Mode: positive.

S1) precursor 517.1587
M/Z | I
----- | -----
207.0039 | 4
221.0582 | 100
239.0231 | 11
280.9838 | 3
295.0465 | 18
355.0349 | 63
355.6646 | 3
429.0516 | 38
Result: Likely siloxane background ion. This scan alone may not settle the call. Eluted at 943 s.

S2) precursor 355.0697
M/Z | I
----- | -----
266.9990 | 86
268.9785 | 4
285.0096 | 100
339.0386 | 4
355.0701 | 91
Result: Likely siloxane background ion. Eluted at 947 s.

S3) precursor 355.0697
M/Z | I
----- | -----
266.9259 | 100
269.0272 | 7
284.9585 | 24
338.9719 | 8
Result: Likely inorganic or metal-containing ion. Eluted at 947 s.

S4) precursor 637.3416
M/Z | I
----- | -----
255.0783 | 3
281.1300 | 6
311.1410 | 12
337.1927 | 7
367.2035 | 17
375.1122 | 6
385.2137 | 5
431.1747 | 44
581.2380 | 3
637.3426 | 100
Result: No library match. Candidate ion formulas, none certain: C34H55O7P2+ 0.58. If right, neutral C34H54O7P2, [M+H]+. Under C34H55O7P2+: peaks explained: 431.1747 C20H33O6P2+, 375.1122 C16H25O6P2+, 367.2035 C20H32O4P+, 337.1927 C19H30O3P+, 311.1410 C16H24O4P+, 281.1300 C15H22O3P+, 255.0783 C12H16O4P+. Eluted at 948 s.

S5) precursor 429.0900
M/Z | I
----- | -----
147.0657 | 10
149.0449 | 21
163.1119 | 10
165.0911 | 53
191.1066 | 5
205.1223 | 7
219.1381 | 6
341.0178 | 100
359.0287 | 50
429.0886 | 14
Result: Likely siloxane background ion. Eluted at 952 s.

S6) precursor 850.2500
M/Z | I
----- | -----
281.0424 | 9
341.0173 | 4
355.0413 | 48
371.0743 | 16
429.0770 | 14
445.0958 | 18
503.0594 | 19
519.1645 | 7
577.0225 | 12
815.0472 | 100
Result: Likely siloxane background ion. This scan alone may not settle the call. Eluted at 954 s.

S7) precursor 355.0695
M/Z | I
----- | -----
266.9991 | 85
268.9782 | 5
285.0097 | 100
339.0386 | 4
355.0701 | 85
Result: Likely siloxane background ion. Eluted at 956 s.

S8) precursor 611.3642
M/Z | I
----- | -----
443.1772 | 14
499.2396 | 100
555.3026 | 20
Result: Ion formula probably C40H52O3P+. Class: Benzene and substituted derivatives. Eluted at 959 s.
Possible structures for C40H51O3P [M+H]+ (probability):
CC(C)(C)c1ccc(OP(Oc2ccc(-c3ccccc3)cc2)Oc2ccc(C(C)(C)C)cc2C(C)(C)C)c(C(C)(C)C)c1 (in silico) (10%)
something else (90%)
Peaks:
m/z 555.3026 C36H44O3P+ loss of C4H8
m/z 499.2396 C32H36O3P+
m/z 443.1772 C28H28O3P+

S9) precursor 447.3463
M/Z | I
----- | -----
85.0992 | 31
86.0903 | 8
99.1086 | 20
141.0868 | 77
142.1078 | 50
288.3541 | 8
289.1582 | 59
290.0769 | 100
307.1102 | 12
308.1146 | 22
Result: Ion formula probably C28H47O4+. This scan alone may not settle the call. Much of the strong signal is not assigned to this ion. Eluted at 961 s.

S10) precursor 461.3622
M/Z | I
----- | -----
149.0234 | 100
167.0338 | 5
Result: [M+H]+ of C29H48O4; a weak lead is 1-O-decyl 2-O-(9-methyldecyl) benzene-1,2-dicarboxylate, CCCCCCCCCCOC(=O)c1ccccc1C(=O)OCCCCCCCCC(C)C or something close to it. Class: Benzene and substituted derivatives. Eluted at 961 s.
Possible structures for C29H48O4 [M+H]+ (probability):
1-O-decyl 2-O-undecyl benzene-1,2-dicarboxylate, CCCCCCCCCCCOC(=O)c1ccccc1C(=O)OCCCCCCCCCC (25%)
CCCCCCCCCCCCCCOC(=O)c1ccccc1C(=O)OC(C(C)C)C(C)C (4%)
2-O-heptan-2-yl 1-O-tetradecyl benzene-1,2-dicarboxylate, CCCCCCCCCCCCCCOC(=O)c1ccccc1C(=O)OC(C)CCCCC (3%)
1-O-decyl 2-O-(9-methyldecyl) benzene-1,2-dicarboxylate, CCCCCCCCCCOC(=O)c1ccccc1C(=O)OCCCCCCCCC(C)C (3%)
something else (65%)
Peaks:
m/z 167.0338 C8H7O4+
m/z 149.0234 C8H5O3+

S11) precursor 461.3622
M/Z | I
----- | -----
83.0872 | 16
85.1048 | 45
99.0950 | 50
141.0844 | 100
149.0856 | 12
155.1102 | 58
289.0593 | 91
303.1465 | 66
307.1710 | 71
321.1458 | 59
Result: Composition C29H49O4+; not identified further. This scan alone may not settle the call. Much of the strong signal is not assigned to this ion. Eluted at 962 s.

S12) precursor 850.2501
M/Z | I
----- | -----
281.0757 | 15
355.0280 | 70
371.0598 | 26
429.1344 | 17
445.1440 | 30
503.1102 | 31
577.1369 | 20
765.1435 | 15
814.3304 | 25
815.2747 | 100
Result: Likely siloxane background ion. This scan alone may not settle the call. Eluted at 966 s.

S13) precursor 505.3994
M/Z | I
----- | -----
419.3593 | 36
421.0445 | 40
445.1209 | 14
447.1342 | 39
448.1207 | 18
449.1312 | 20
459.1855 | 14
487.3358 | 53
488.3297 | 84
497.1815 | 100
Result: Ion formula probably C30H53N2O4+. This scan alone may not settle the call. Much of the strong signal is not assigned to this ion. Eluted at 969 s.

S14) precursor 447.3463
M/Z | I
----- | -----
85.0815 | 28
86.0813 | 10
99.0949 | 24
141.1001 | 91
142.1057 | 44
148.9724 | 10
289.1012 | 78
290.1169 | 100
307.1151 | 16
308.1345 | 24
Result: Ion formula probably C28H47O4+. This scan alone may not settle the call. Much of the strong signal is not assigned to this ion. Eluted at 972 s.

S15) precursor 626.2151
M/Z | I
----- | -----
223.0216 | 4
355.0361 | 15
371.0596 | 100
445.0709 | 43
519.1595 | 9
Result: Likely siloxane background ion. This scan alone may not settle the call. Eluted at 975 s.

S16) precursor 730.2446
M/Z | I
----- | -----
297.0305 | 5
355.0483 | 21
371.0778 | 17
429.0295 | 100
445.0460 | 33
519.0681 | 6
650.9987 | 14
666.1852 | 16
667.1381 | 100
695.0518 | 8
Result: Likely siloxane background ion. This scan alone may not settle the call. Eluted at 977 s.

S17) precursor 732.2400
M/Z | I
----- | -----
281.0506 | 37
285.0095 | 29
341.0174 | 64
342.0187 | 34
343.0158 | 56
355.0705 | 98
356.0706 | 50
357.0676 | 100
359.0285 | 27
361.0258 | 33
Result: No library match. No formula scored well. Eluted at 978 s.

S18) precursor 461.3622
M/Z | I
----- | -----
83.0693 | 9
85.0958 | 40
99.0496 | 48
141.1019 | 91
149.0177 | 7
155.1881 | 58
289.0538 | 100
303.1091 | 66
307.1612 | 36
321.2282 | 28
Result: Ion formula probably C29H49O4+. This scan alone may not settle the call. Much of the strong signal is not assigned to this ion. Eluted at 981 s.

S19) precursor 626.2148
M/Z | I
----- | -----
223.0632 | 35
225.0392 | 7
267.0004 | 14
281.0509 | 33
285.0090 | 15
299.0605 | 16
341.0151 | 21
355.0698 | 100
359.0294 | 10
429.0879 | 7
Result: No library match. No formula scored well. Eluted at 983 s.

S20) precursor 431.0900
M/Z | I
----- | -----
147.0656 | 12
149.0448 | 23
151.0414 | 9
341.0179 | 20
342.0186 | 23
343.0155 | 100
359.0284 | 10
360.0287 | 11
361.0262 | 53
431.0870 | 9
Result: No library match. No formula scored well. By mass alone: 149.0448 C5H9O5+, 147.0656 C6H11O4+. Eluted at 986 s.

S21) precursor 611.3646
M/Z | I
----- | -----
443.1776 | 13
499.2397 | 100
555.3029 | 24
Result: Ion formula probably C40H52O3P+. Class: Benzene and substituted derivatives. Eluted at 987 s.
Possible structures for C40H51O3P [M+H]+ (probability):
CC(C)(C)c1ccc(OP(Oc2ccc(-c3ccccc3)cc2)Oc2ccc(C(C)(C)C)cc2C(C)(C)C)c(C(C)(C)C)c1 (in silico) (10%)
something else (90%)
Peaks:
m/z 555.3029 C36H44O3P+ loss of C4H8
m/z 499.2397 C32H36O3P+
m/z 443.1776 C28H28O3P+

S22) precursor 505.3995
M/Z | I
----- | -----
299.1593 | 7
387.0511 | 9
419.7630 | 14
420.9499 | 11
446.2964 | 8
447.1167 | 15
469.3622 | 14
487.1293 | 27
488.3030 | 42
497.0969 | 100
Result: Ion formula probably C30H53N2O4+. This scan alone may not settle the call. Much of the strong signal is not assigned to this ion. Eluted at 989 s.

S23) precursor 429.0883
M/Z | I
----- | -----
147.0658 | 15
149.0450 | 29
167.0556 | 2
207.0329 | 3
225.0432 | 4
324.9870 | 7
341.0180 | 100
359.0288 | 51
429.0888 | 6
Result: Likely siloxane background ion. Eluted at 990 s.

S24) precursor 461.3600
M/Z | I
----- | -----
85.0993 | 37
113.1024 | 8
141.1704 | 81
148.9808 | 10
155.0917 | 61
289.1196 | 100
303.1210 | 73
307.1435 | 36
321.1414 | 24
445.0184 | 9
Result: Ion formula probably C29H49O4+. This scan alone may not settle the call. Much of the strong signal is not assigned to this ion. Eluted at 991 s.

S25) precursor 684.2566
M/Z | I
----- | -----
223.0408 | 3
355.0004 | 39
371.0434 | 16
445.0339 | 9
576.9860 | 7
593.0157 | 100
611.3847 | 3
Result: Likely siloxane background ion. This scan alone may not settle the call. Eluted at 995 s.

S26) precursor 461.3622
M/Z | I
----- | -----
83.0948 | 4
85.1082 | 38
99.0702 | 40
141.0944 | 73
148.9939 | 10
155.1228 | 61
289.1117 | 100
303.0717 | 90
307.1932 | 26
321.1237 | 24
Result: Composition C29H49O4+; not identified further. This scan alone may not settle the call. Much of the strong signal is not assigned to this ion. Eluted at 1008 s.

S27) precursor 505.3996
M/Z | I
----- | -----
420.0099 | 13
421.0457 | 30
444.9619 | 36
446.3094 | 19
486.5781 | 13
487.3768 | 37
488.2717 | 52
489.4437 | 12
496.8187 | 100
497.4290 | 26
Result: Ion formula probably C30H53N2O4+. This scan alone may not settle the call. Much of the strong signal is not assigned to this ion. Eluted at 1010 s.

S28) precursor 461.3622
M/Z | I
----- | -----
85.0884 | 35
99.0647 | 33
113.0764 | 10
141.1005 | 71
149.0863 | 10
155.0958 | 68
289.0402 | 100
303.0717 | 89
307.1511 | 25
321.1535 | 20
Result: Ion formula probably C29H49O4+. This scan alone may not settle the call. Much of the strong signal is not assigned to this ion. Eluted at 1018 s.

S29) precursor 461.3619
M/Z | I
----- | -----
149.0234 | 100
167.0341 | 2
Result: [M+H]+ of C29H48O4; a weak lead is 1-O-decyl 2-O-(9-methyldecyl) benzene-1,2-dicarboxylate, CCCCCCCCCCOC(=O)c1ccccc1C(=O)OCCCCCCCCC(C)C or something close to it. Class: Benzene and substituted derivatives. Eluted at 1027 s.
Possible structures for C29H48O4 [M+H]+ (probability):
1-O-decyl 2-O-undecyl benzene-1,2-dicarboxylate, CCCCCCCCCCCOC(=O)c1ccccc1C(=O)OCCCCCCCCCC (25%)
CCCCCCCCCCCCCCOC(=O)c1ccccc1C(=O)OC(C(C)C)C(C)C (4%)
2-O-heptan-2-yl 1-O-tetradecyl benzene-1,2-dicarboxylate, CCCCCCCCCCCCCCOC(=O)c1ccccc1C(=O)OC(C)CCCCC (3%)
1-O-decyl 2-O-(9-methyldecyl) benzene-1,2-dicarboxylate, CCCCCCCCCCOC(=O)c1ccccc1C(=O)OCCCCCCCCC(C)C (3%)
something else (65%)
Peaks:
m/z 149.0234 C8H5O3+

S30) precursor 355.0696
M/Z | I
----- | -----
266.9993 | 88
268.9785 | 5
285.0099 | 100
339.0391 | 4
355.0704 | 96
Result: Likely siloxane background ion. Eluted at 1031 s.

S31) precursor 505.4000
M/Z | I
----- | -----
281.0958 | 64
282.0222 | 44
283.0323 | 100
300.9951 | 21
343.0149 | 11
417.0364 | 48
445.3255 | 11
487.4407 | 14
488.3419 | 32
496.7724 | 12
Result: Ion formula probably C30H53N2O4+. This scan alone may not settle the call. Much of the strong signal is not assigned to this ion. Eluted at 1037 s.

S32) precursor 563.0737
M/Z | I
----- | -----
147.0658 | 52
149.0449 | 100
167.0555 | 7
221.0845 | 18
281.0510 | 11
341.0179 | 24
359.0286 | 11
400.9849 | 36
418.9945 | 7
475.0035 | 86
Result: Likely siloxane background ion. Eluted at 1041 s.

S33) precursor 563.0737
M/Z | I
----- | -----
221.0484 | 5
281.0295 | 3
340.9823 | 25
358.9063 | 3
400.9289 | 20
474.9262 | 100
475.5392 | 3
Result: Likely inorganic or metal-containing ion. Eluted at 1041 s.

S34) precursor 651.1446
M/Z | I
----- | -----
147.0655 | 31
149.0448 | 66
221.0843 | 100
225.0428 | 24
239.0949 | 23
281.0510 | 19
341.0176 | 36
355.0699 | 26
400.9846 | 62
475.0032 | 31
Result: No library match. No formula scored well. By mass alone: 149.0448 C5H9O5+, 147.0655 C6H11O4+. Eluted at 1044 s.

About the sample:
Instrument: LTQ Velos ETD
Preparation in this study: Modified Folch (MPLEx) extraction of 200 µL CSF; lipids reconstituted in methanol, CSH C18 UPLC, Velos-ETD Orbitrap, positive mode, HCD and CID fragmentation.
Sample metadata: method: lipidomics LC-MS/MS positive mode; run type: pooled QC
Study: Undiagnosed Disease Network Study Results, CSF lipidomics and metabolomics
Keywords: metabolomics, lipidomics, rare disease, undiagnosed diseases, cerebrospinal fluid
